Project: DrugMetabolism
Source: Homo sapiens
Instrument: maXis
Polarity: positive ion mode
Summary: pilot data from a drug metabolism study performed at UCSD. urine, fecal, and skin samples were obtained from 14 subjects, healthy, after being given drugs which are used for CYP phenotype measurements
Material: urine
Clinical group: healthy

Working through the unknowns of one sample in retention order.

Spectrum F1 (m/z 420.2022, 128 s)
199.111 -> I=3 <C14H15O+>; 200.114 -> I=1; 201.126 -> I=3 <C14H17O+>; 227.141 -> I=1 <C16H19O+>; 244.169 -> I=14 <C16H22NO+>; 245.172 -> I=2
420.202 -> I=100 <C22H30NO7+ (precursor)>
ID: [M+H]+ of C22H29NO7; a weak lead is O=C(O)C1OC(Oc2ccc3c(c2)C24CCCCC2C(C3)NCC4)C(O)C(O)C1O or something close to it. Likely class: Morphinans.
Ranked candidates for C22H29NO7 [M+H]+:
O=C(O)C1OC(Oc2ccc3c(c2)C24CCCCC2C(C3)NCC4)C(O)C(O)C1O 0.68
O=C(O)C1OC(Oc2ccc3c(c2)C24CCNC(CC2)CC4CC3)C(O)C(O)C1O 0.04
something else 0.28

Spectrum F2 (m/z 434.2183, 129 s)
199.110 -> I=2 <C14H15O+>; 201.126 -> I=2 <C14H17O+>; 258.185 -> I=23 <C17H24NO+>; 259.188 -> I=4; 434.218 -> I=100 <C23H32NO7+ (precursor)>
ID: [M+H]+ of C23H31NO7; a weak lead is dextrorphan O-glucuronide, CN1CCC23CCCCC2C1Cc1ccc(OC2OC(C(=O)O)C(O)C(O)C2O)cc13 or something close to it. Likely class: Morphinans.
Ranked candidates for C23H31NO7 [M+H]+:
dextrorphan O-glucuronide, CN1CCC23CCCCC2C1Cc1ccc(OC2OC(C(=O)O)C(O)C(O)C2O)cc13 0.68
C[N+]1(C2OC(C(=O)[O-])C(O)C(O)C2O)CCC23CCCCC2C1Cc1ccc(O)cc13 (in silico) 0.03
something else 0.29

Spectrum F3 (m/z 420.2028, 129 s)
157.062 -> I=1; 199.110 -> I=3 <C14H15O+>; 200.118 -> I=1; 201.127 -> I=5 <C14H17O+>; 202.129 -> I=1; 227.141 -> I=1 <C16H19O+>
244.170 -> I=15 <C16H22NO+>; 245.174 -> I=2; 420.203 -> I=100 <C22H30NO7+ (precursor)>
ID: [M+H]+ of C22H29NO7; a weak lead is O=C(O)C1OC(Oc2ccc3c(c2)C24CCCCC2C(C3)NCC4)C(O)C(O)C1O or something close to it. Likely class: Morphinans.
Ranked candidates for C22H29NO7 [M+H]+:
O=C(O)C1OC(Oc2ccc3c(c2)C24CCCCC2C(C3)NCC4)C(O)C(O)C1O 0.68
O=C(O)C1OC(Oc2ccc3c(c2)C24CCNC(CC2)CC4CC3)C(O)C(O)C1O 0.04
something else 0.28

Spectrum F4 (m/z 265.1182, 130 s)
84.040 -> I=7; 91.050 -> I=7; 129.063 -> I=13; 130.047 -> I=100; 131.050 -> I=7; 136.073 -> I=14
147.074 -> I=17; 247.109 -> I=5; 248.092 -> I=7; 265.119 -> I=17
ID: Phenylacetylglutamine, NC(=O)CCC(NC(=O)Cc1ccccc1)C(=O)O; C13H16N2O4, [M+H]+. No standard was run. Much of the strong signal is not assigned to this ion.

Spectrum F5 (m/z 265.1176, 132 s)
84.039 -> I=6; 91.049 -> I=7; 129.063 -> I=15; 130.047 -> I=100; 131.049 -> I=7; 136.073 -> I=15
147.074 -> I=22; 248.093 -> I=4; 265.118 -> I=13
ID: Phenylacetylglutamine, NC(=O)CCC(NC(=O)Cc1ccccc1)C(=O)O; C13H16N2O4, [M+H]+. No standard was run. Much of the strong signal is not assigned to this ion.

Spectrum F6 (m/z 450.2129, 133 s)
199.110 -> I=3 <C14H15O+>; 200.118 -> I=1; 201.126 -> I=4 <C14H17O+>; 202.132 -> I=1; 208.040 -> I=1; 227.143 -> I=1 <C16H19O+>
256.170 -> I=1 <C17H22NO+>; 257.179 -> I=2; 274.180 -> I=12 <C17H24NO2+>; 275.185 -> I=2; 432.200 -> I=1 <C23H30NO7+ (loss of H2O)>; 433.207 -> I=1
450.212 -> I=100 <C23H32NO8+ (precursor)>
ID: Likely formula C23H31NO8 ([M+H]+, ion C23H32NO8+).
Ranked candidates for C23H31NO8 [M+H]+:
C[N+]1([O-])CCC23CCCCC2C1Cc1ccc(OC2OC(C(=O)O)C(O)C(O)C2O)cc13 (in silico) 0.11
CN1CCC23CCCCC2C1C(O)c1ccc(OC2OC(C(=O)O)C(O)C(O)C2O)cc13 0.11
something else 0.78

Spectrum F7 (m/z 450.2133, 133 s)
199.110 -> I=2 <C14H15O+>; 201.126 -> I=2 <C14H17O+>; 217.125 -> I=1; 227.141 -> I=1 <C16H19O+>; 256.171 -> I=1; 257.180 -> I=1
274.180 -> I=11 <C17H24NO2+>; 275.183 -> I=2; 432.202 -> I=1 <C23H30NO7+ (loss of H2O)>; 433.209 -> I=1; 450.213 -> I=100 <C23H32NO8+ (precursor)>
ID: Likely formula C23H31NO8 ([M+H]+, ion C23H32NO8+).
Ranked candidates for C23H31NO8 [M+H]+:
C[N+]1([O-])CCC23CCCCC2C1Cc1ccc(OC2OC(C(=O)O)C(O)C(O)C2O)cc13 (in silico) 0.11
CN1CCC23CCCCC2C1C(O)c1ccc(OC2OC(C(=O)O)C(O)C(O)C2O)cc13 0.11
something else 0.78

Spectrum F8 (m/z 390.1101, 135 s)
94.060 -> I=5; 113.997 -> I=100; 114.996 -> I=5 <C3H3N2OS+>; 134.060 -> I=5 <C8H8NO+>; 136.038 -> I=10 <C7H6NO2+>; 138.032 -> I=9
140.027 -> I=4 <C5H6N3S+>; 141.062 -> I=6; 150.052 -> I=4; 155.008 -> I=4 <C5H3N2O4+>; 165.065 -> I=8 <C8H9N2O2+>; 166.050 -> I=16 <C8H8NO3+>
177.992 -> I=8; 179.978 -> I=5; 181.069 -> I=5; 184.038 -> I=25; 185.037 -> I=5; 190.051 -> I=7
198.074 -> I=11 <C9H12NO4+>; 199.078 -> I=6 <C10H15O2S+>; 201.038 -> I=5; 207.035 -> I=13; 208.042 -> I=61 <C10H10NO2S+>; 210.013 -> I=6
210.041 -> I=7; 216.991 -> I=5 <C6H5N2O5S+>; 228.028 -> I=9; 235.053 -> I=5 <C11H11N2O2S+>; 282.085 -> I=8 <C15H12N3O3+>; 305.021 -> I=5 <C13H9N2O5S+ (loss of C5H11N)>
329.007 -> I=7; 329.222 -> I=5; 350.035 -> I=5; 364.044 -> I=5; 373.059 -> I=10; 388.164 -> I=6
ID: Best ion formula, uncertain: C18H20N3O5S+. Likely class: Lactams.

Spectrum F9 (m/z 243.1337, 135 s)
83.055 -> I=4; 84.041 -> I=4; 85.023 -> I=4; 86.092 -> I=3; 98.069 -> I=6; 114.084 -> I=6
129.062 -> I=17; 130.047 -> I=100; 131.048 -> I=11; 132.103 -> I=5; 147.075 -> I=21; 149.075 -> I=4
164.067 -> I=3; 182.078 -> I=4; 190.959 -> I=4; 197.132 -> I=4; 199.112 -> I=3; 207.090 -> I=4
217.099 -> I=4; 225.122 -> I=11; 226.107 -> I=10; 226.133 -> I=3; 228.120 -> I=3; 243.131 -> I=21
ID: Likely formula C11H18N2O4 ([M+H]+, ion C11H19N2O4+). Much of the strong signal is not assigned to this ion.

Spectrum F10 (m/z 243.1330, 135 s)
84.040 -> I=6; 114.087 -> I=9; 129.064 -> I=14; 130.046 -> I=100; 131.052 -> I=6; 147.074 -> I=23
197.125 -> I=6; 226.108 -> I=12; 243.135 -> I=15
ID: Likely formula C11H18N2O4 ([M+H]+, ion C11H19N2O4+). Much of the strong signal is not assigned to this ion.

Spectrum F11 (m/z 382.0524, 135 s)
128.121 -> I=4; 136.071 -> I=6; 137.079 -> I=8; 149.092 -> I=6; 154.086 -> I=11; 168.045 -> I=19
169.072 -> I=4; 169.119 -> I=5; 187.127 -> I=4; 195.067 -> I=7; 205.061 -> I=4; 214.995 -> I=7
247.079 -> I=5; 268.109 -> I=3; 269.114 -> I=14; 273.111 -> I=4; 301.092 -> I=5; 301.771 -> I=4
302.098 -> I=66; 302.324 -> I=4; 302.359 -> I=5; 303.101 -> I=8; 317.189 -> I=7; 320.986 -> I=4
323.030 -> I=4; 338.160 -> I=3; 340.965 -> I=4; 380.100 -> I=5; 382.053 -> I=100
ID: Best ion formula, uncertain: C15H16N3O5S2+.

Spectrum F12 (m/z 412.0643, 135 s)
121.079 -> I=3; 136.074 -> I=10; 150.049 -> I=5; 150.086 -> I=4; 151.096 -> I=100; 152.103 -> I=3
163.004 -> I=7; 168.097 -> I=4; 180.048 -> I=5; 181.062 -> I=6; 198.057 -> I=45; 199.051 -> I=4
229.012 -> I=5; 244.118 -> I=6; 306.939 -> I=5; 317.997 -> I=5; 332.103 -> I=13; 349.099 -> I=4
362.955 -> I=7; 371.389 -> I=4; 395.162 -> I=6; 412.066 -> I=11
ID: Likely formula C16H17N3O6S2 ([M+H]+, ion C16H18N3O6S2+).

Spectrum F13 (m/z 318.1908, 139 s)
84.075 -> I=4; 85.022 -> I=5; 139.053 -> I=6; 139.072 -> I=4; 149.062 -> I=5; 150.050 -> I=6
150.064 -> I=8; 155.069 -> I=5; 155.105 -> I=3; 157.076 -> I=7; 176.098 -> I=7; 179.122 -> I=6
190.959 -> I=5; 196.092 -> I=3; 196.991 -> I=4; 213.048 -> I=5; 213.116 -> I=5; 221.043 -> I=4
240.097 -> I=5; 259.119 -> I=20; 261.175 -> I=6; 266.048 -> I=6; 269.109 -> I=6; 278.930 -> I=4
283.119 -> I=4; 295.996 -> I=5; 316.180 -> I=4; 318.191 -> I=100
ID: Best ion formula, uncertain: C15H28NO6+. A better scan would help confirm this.

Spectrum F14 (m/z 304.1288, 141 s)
129.051 -> I=4; 129.065 -> I=7 <C5H9N2O2+>; 130.062 -> I=100; 131.047 -> I=5; 131.067 -> I=12; 147.075 -> I=19 <C5H11N2O3+>
158.057 -> I=15; 175.084 -> I=10 <C10H11N2O+>; 230.055 -> I=4; 241.097 -> I=9 <C14H13N2O2+ (loss of CH5NO2)>; 243.113 -> I=3; 286.116 -> I=6 <C15H16N3O3+ (loss of H2O)>
287.101 -> I=6 <C15H15N2O4+ (loss of NH3)>; 304.129 -> I=22 <C15H18N3O4+ (precursor)>
ID: [M+H]+ of C15H17N3O4; best candidate, uncertain: indol-3-ylacetylglutamine, NC(=O)CCC(NC(=O)Cc1c[nH]c2ccccc12)C(=O)O. Likely class: Carboxylic acids and derivatives.
Ranked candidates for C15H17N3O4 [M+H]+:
indol-3-ylacetylglutamine, NC(=O)CCC(NC(=O)Cc1c[nH]c2ccccc12)C(=O)O 0.64
NC(=O)CCC(NC(=O)Cc1cc2ccccc2[nH]1)C(=O)O 0.05
something else 0.31

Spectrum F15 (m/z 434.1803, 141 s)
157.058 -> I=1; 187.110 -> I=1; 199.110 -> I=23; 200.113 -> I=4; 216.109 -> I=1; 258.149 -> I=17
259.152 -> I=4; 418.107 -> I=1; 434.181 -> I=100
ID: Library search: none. Formula: undetermined. Precursor loses C6H8O6 to 258.149.
